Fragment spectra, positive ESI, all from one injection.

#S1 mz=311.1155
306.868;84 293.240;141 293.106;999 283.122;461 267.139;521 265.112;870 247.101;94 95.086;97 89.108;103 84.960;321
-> Losses from the precursor: H2O to 293.106, CO to 283.122. Low-mass fragments fit 89.108 C4H13N2+. No formula scored well. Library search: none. RT = 316 s

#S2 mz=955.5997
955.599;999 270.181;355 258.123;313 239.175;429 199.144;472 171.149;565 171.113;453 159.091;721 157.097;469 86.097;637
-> Low-mass fragments fit 171.149 C9H19N2O+, 159.091 C10H11N2+, 86.097 C5H12N+. No formula scored well. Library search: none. RT = 317 s

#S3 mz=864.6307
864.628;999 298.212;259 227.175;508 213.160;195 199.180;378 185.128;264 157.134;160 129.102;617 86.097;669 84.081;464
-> Low-mass fragments fit 129.102 C6H13N2O+, 86.097 C5H12N+, 84.081 C5H10N+. No formula scored well. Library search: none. RT = 317 s

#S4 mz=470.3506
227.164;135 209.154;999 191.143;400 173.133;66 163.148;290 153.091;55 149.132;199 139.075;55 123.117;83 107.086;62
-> Low-mass fragments fit 163.148 C12H19+, 149.132 C11H17+, 123.117 C9H15+. Candidate ion formulas, none certain: C25H49N3O3P+, score 0.09. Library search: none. RT = 318 s

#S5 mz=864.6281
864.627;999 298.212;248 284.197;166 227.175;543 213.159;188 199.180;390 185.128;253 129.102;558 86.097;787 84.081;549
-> Low-mass fragments fit 129.102 C6H13N2O+, 86.097 C5H12N+, 84.081 C5H10N+. No formula scored well. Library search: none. RT = 321 s

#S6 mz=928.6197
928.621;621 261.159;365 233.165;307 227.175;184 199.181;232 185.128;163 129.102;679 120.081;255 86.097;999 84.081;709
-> Low-mass fragments fit 129.102 C6H13N2O+, 86.097 C5H12N+, 84.081 C5H10N+. No formula scored well. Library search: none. RT = 323 s

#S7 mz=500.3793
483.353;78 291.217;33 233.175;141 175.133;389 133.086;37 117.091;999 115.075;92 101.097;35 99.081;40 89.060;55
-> [M+NH4]+ of C24H50O9, probably PPG (8), CC(O)COC(C)COC(C)COC(C)COC(C)COC(C)COC(C)COC(C)CO. Class: Organooxygen compounds. Confidence 0.77. RT = 324 s.
Ranked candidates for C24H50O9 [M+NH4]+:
0.77 PPG (8), CC(O)COC(C)COC(C)COC(C)COC(C)COC(C)COC(C)COC(C)CO
0.05 OCCCOCCCOCCCOCCCOCCCOCCCOCCCOCCCO
0.04 CC(O)COC(C)COC(C)COC(C)COCC(C)OCC(C)OCC(C)OCC(C)O
0.14 other

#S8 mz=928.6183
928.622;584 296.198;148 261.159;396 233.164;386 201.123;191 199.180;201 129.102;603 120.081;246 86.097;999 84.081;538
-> Low-mass fragments fit 129.102 C6H13N2O+, 86.097 C5H12N+, 84.081 C5H10N+. No formula scored well. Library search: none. RT = 324 s

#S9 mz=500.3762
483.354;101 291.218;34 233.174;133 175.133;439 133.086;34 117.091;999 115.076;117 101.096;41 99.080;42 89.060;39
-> Low-mass fragments fit 117.091 C6H13O2+, 115.076 C6H11O2+. Candidate ion formulas, none certain: C28H54NO4S+, score 0.24. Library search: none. RT = 324 s

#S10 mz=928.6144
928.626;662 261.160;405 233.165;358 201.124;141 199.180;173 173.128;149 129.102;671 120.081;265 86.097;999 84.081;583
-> Low-mass fragments fit 129.102 C6H13N2O+, 86.097 C5H12N+, 84.081 C5H10N+. No formula scored well. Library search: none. RT = 326 s

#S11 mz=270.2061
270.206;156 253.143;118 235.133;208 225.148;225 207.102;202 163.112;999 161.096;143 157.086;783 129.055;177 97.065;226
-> Losses from the precursor: C2H7N to 225.148. Ion formula C15H28NO3+; adduct and structure open. A better scan would help confirm this. Some main peaks are unassigned, so the spectrum may be mixed. RT = 329 s

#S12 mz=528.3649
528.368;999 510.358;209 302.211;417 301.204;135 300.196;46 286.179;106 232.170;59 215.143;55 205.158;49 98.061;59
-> Low-mass fragments fit 98.061 C5H8NO+. No formula scored well. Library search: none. RT = 330 s

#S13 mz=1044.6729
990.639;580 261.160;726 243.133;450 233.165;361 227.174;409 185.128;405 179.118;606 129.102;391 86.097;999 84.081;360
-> Losses from the precursor: 3 H2O to 990.639. Low-mass fragments fit 129.102 C6H13N2O+, 86.097 C5H12N+, 84.081 C5H10N+. No formula scored well. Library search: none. RT = 330 s

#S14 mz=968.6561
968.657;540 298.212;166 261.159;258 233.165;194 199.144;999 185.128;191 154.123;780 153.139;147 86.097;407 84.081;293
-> Low-mass fragments fit 154.123 C9H16NO+, 153.139 C9H17N2+, 86.097 C5H12N+. No formula scored well. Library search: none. RT = 331 s

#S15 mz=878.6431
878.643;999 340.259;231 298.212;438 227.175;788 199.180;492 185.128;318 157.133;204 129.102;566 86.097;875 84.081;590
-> Low-mass fragments fit 129.102 C6H13N2O+, 86.097 C5H12N+, 84.081 C5H10N+. No formula scored well. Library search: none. RT = 332 s

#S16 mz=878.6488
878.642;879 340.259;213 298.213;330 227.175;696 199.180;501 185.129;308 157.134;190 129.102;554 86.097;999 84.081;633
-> Low-mass fragments fit 129.102 C6H13N2O+, 86.097 C5H12N+, 84.081 C5H10N+. No formula scored well. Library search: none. RT = 334 s

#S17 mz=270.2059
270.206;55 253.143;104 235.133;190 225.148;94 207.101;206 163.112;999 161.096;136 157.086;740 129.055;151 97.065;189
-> Best ion formula, uncertain: C15H28NO3+. A better scan would help confirm this. Some main peaks are unassigned, so the spectrum may be mixed. RT = 335 s

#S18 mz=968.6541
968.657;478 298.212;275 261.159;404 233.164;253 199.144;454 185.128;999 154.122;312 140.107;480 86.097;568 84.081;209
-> Low-mass fragments fit 154.122 C9H16NO+, 140.107 C8H14NO+, 86.097 C5H12N+. No formula scored well. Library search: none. RT = 339 s

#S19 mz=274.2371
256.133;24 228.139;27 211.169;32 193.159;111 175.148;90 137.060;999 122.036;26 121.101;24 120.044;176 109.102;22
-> Best ion formula, uncertain: C15H32NO3+. A better scan would help confirm this. RT = 339 s

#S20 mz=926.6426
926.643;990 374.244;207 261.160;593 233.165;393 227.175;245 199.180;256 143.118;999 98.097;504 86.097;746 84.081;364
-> Low-mass fragments fit 143.118 C7H15N2O+, 98.097 C6H12N+, 86.097 C5H12N+. No formula scored well. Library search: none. RT = 341 s

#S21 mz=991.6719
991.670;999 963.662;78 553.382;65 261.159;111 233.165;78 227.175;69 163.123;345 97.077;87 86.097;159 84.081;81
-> Low-mass fragments fit 163.123 C10H15N2+, 84.081 C5H10N+. No formula scored well. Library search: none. RT = 350 s

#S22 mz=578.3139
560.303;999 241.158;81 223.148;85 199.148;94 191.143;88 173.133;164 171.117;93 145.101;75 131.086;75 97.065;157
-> Losses from the precursor: H2O to 560.303. Low-mass fragments fit 173.133 C13H17+, 171.117 C13H15+, 97.065 C6H9O+. Candidate ion formulas, none certain: C31H48NO7S+, score 0.28. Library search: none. RT = 351 s

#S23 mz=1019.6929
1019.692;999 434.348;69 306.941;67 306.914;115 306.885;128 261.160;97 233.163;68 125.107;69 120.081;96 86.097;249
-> Low-mass fragments fit 125.107 C7H13N2+, 120.081 C8H10N+, 86.097 C5H12N+. No formula scored well. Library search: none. RT = 353 s

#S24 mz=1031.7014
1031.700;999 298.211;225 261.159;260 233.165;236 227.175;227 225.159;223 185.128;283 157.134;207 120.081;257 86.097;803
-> Low-mass fragments fit 157.134 C8H17N2O+, 120.081 C8H10N+, 86.097 C5H12N+. No formula scored well. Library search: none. RT = 354 s

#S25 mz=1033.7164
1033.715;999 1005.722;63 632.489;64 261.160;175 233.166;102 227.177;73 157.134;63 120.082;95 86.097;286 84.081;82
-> Losses from the precursor: CO to 1005.722. Low-mass fragments fit 157.134 C8H17N2O+. No formula scored well. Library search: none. RT = 357 s

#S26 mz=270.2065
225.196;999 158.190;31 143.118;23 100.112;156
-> Best ion formula, uncertain: C15H28NO3+. Some main peaks are unassigned, so the spectrum may be mixed. RT = 360 s

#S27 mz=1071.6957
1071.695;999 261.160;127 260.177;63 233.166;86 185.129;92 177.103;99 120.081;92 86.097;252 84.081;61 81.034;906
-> Low-mass fragments fit 120.081 C8H10N+, 86.097 C5H12N+. No formula scored well. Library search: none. RT = 361 s

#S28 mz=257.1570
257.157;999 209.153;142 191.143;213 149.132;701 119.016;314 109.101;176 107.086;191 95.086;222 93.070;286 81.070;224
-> Losses from the precursor: CH4S to 209.153. Best ion formula, uncertain: C14H25O2S+. Confidence 0.77. RT = 364 s

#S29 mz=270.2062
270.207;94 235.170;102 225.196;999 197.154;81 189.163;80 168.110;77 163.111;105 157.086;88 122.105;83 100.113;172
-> Losses from the precursor: H2O + NH3 to 235.170. Best ion formula, uncertain: C15H28NO3+. RT = 366 s

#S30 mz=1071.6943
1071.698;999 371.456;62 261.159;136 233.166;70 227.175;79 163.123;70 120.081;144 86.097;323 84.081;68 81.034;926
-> Low-mass fragments fit 120.081 C8H10N+, 86.097 C5H12N+, 81.034 C5H5O+. No formula scored well. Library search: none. RT = 366 s

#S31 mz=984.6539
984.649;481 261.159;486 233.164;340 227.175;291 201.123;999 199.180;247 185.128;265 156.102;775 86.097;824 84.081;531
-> Low-mass fragments fit 156.102 C8H14NO2+, 86.097 C5H12N+, 84.081 C5H10N+. No formula scored well. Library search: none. RT = 368 s

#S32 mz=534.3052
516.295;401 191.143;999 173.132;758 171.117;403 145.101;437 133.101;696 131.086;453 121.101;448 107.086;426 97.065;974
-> Losses from the precursor: H2O to 516.295. Best ion formula, uncertain: C29H44NO8+. A better scan would help confirm this. Confidence 0.90. RT = 369 s

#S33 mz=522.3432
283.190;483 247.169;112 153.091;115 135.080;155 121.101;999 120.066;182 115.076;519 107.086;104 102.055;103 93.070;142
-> Fragment formulas: 283.190 C16H27O4+, 135.080 C9H11O+, 121.101 C9H13+, 120.066 C4H10NO3+, 115.076 C6H11O2+, 93.070 C7H9+. Best ion formula, uncertain: C29H48NO7+. Confidence 0.77. RT = 370 s

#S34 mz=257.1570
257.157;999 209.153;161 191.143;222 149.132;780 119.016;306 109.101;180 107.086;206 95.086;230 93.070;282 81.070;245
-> Losses from the precursor: CH4S to 209.153. Fragment formulas: 149.132 C11H17+, 119.016 C4H7O2S+, 93.070 C7H9+, 81.070 C6H9+. Best ion formula, uncertain: C14H25O2S+. Confidence 0.77. RT = 370 s

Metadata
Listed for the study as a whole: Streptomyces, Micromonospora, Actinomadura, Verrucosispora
Mass spectrometer: Q Exactive
Medium: medium A1
Material: bacterial culture crude extract
Extract: ethyl acetate
Method: Q Exactive, C18, positive mode
Time: 7 days
Strain: PTE-040
Title: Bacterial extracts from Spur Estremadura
